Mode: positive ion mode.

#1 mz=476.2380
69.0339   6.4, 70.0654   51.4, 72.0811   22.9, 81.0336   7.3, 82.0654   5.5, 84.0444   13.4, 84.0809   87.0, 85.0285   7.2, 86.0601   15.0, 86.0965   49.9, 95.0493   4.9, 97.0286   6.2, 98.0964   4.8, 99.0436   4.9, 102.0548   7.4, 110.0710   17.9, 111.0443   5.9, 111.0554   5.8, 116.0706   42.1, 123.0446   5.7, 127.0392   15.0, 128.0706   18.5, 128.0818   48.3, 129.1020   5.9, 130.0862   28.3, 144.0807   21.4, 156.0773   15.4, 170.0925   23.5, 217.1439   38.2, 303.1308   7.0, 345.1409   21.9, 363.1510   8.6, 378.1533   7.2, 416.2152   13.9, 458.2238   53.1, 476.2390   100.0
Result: Mass differences fit C2H4O2 to 416.2152. Small ions: 144.0807 C10H10N+, 123.0446 C7H7O2+, 116.0706 C5H10NO2+, 111.0554 C5H7N2O+, 102.0548 C4H8NO2+, 98.0964 C6H12N+, 86.0965 C5H12N+, 86.0601 C4H8NO+, 85.0285 C4H5O2+, 84.0809 C5H10N+, 84.0444 C4H6NO+, 82.0654 C5H8N+, 72.0811 C4H10N+, 70.0654 C4H8N+. Possible markers: 86.0965 (leucine or isoleucine immonium), 84.0809 (lysine or pipecolate immonium), 84.0444 (glutamate or glutamine fragment). RT = 1.5 min

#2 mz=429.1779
70.0655   42.8 [C4H8N+], 72.0811   9.2 [C4H10N+], 81.0338   3.7, 84.0445   10.5 [C4H6NO+], 84.0810   33.9 [C5H10N+], 86.0965   17.3 [C5H12N+], 110.0715   4.1 [C5H8N3+], 116.0707   100.0 [C5H10NO2+], 127.0391   5.2 [C6H7O3+], 128.0705   5.1 [C6H10NO2+], 129.1023   6.0 [C6H13N2O+], 130.0654   16.0 [C9H8N+], 130.0863   9.2 [C6H12NO2+], 156.0770   4.4 [C6H10N3O2+], 157.0760   3.9, 158.0601   9.1 [C10H8NO+], 175.0867   11.4 [C10H11N2O+], 229.1552   4.6, 286.1177   7.7 [C15H16N3O3+], 314.1130   4.6 [C16H16N3O4+]
Result: Ion formula probably C21H25N4O6+. Likely class: Carboxylic acids and derivatives. RT = 1.5 min

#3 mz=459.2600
69.0338   6.0 [C4H5O+], 70.0655   71.9 [C4H8N+], 72.0811   33.0 [C4H10N+], 81.0336   6.6 [C5H5O+], 84.0445   12.4 [C4H6NO+], 84.0809   100.0 [C5H10N+], 85.0284   6.5 [C4H5O2+], 86.0966   77.0 [C5H12N+], 97.0285   7.4 [C5H5O2+], 102.0550   6.9 [C4H8NO2+], 110.0602   6.1 [C6H8NO+], 110.0714   18.9 [C5H8N3+], 111.0438   6.1 [C6H7O2+], 112.0759   35.5 [C6H10NO+], 112.0873   7.0 [C5H10N3+], 114.0661   6.4 [C4H8N3O+], 116.0707   44.6 [C5H10NO2+], 127.0390   14.3 [C6H7O3+], 128.0708   17.8 [C6H10NO2+], 129.1023   20.3 [C6H13N2O+], 130.0498   14.5 [C5H8NO3+], 130.0864   23.3 [C6H12NO2+], 136.0627   5.4, 141.1022   7.7 [C7H13N2O+], 144.0815   5.9 [C10H10N+], 145.1341   5.4 [C7H17N2O+], 147.0587   17.4, 147.0769   20.3 [C5H11N2O3+], 147.1132   5.5 [C6H15N2O2+], 156.0770   15.4 [C6H10N3O2+], 197.0920   6.1 [C9H13N2O3+], 225.0879   5.3 [C10H13N2O4+], 265.1299   15.1 [C12H17N4O3+], 298.1131   21.2, 346.1734   18.3, 459.2622   76.8 [precursor]
Result: Ion formula probably C24H35N4O5+. This spectrum alone may not be enough to confirm it. RT = 1.6 min.
Ranked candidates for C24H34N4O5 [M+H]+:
- CC(C)C(N)C(=O)N1CCCC1C(=O)N1CCCC1C(=O)NC(Cc1ccccc1)C(=O)O (in silico) (10%)
- other (90%)

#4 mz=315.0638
70.0655   17.6 [C4H8N+], 72.0811   10.4 [C4H10N+], 84.0447   7.7 [C4H6NO+], 84.0809   34.2 [C5H10N+], 86.0965   23.7, 101.0710   3.3, 103.0390   4.1 [C4H7O3+], 107.0492   4.5 [C7H7O+], 110.0714   4.4, 116.0706   22.4 [C5H10NO2+], 128.0705   3.0, 129.1022   10.8, 130.0862   7.7 [C6H12NO2+], 132.0764   8.7, 134.0964   22.5 [C9H12N+], 155.0809   4.0 [C7H11N2O2+], 156.1022   16.0, 159.0545   4.0, 171.0916   3.3, 173.0711   14.0 [C10H9N2O+], 173.1287   4.7, 185.0708   11.9 [C11H9N2O+], 187.0868   18.1 [C11H11N2O+], 197.0709   8.5, 199.0866   100.0, 200.0894   3.8, 215.0818   40.6 [C12H11N2O2+ (loss of H4O4S)], 217.0973   41.6 [C12H13N2O2+ (loss of H2O4S)], 220.1328   5.9, 233.0932   7.8 [C12H13N2O3+ (loss of H2O3S)], 297.0534   39.7 [C12H13N2O5S+ (loss of H2O)], 297.1812   5.9, 315.0641   74.2 [precursor]
Result: Ion formula probably C12H15N2O6S+. RT = 1.6 min

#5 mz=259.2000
69.0702   8.3 [C5H9+], 70.0655   8.3 [C4H8N+], 72.0811   3.3, 83.0857   3.2, 84.0809   17.5 [C5H10N+], 86.0602   4.5 [C4H8NO+], 86.0965   100.0 [C5H12N+], 93.0698   3.7, 98.0965   5.0 [C6H12N+], 103.1230   3.8, 111.0806   3.9, 116.0706   5.6 [C5H10NO2+], 125.0962   3.7, 126.0912   3.9, 133.0315   3.5, 139.0754   12.4 [C8H11O2+], 142.1228   11.2 [C8H16NO+], 143.1068   10.0 [C8H15O2+], 144.0808   3.6, 145.1336   4.8 [C7H17N2O+], 156.1021   4.3 [C8H14NO2+], 167.0703   6.6, 185.1283   6.7 [C9H17N2O2+ (loss of C4H10O)], 223.1804   13.2 [C13H23N2O+ (loss of 2 H2O)], 224.1645   6.7 [C13H22NO2+ (loss of H2O + NH3)], 241.1548   9.4, 241.1908   6.0 [C13H25N2O2+ (loss of H2O)], 242.1753   4.7 [C13H24NO3+ (loss of NH3)], 259.2013   75.0 [precursor]
Result: Ion formula probably C13H27N2O3+. RT = 1.6 min

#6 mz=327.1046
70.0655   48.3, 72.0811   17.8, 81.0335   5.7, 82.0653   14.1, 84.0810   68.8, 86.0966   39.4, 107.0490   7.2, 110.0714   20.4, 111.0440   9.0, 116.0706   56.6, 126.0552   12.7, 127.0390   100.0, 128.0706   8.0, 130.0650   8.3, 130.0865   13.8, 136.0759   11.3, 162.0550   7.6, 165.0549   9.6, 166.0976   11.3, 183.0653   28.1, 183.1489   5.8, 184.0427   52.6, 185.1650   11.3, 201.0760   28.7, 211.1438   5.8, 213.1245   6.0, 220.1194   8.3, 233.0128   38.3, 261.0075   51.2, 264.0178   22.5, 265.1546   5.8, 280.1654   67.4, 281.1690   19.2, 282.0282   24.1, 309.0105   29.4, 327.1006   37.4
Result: Small ions: 130.0650 C9H8N+, 116.0706 C5H10NO2+, 86.0966 C5H12N+, 84.0810 C5H10N+, 82.0653 C5H8N+, 72.0811 C4H10N+, 70.0655 C4H8N+. Possible markers: 86.0966 (leucine or isoleucine immonium), 84.0810 (lysine or pipecolate immonium), 70.0655 (proline immonium). RT = 1.7 min

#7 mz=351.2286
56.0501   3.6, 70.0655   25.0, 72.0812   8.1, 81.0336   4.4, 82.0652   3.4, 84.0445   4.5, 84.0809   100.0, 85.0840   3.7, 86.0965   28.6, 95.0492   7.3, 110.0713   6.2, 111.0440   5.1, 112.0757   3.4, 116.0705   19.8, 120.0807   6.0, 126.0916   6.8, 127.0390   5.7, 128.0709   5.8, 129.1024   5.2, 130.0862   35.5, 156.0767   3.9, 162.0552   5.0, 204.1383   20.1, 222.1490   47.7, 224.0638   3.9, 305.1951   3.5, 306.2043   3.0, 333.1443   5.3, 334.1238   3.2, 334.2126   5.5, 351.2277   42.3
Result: Ranked ion formulas (unconfirmed): C19H31N2O4+ (score 0.25, explains 90%). Small ions: 120.0807 C8H10N+, 116.0705 C5H10NO2+, 86.0965 C5H12N+, 84.0809 C5H10N+, 72.0812 C4H10N+, 70.0655 C4H8N+. Possible markers: 86.0965 (leucine or isoleucine immonium), 84.0809 (lysine or pipecolate immonium), 70.0655 (proline immonium). RT = 1.7 min

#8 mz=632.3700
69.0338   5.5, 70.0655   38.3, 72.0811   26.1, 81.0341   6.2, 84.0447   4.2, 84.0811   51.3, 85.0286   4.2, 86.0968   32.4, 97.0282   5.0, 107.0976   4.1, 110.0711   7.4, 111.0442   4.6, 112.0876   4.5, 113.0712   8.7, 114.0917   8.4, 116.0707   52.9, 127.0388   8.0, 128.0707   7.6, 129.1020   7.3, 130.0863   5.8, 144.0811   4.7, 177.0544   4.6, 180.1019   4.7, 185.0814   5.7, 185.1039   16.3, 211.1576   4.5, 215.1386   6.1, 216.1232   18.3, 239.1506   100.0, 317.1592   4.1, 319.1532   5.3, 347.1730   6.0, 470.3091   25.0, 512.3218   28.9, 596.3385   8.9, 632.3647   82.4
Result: Small ions: 116.0707 C5H10NO2+, 113.0712 C5H9N2O+, 86.0968 C5H12N+, 84.0811 C5H10N+, 81.0341 C5H5O+, 72.0811 C4H10N+, 70.0655 C4H8N+. Possible markers: 86.0968 (leucine or isoleucine immonium), 84.0811 (lysine or pipecolate immonium), 70.0655 (proline immonium). RT = 1.7 min

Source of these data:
Organism: Homo sapiens
Instrument: Q Exactive
Material: feces
Extract: ethanol-water (9:1)
Clinical group: healthy
Method: C18 positive ESI, Q Exactive
Title: Amerindians UrbanizationGradient
MassIVE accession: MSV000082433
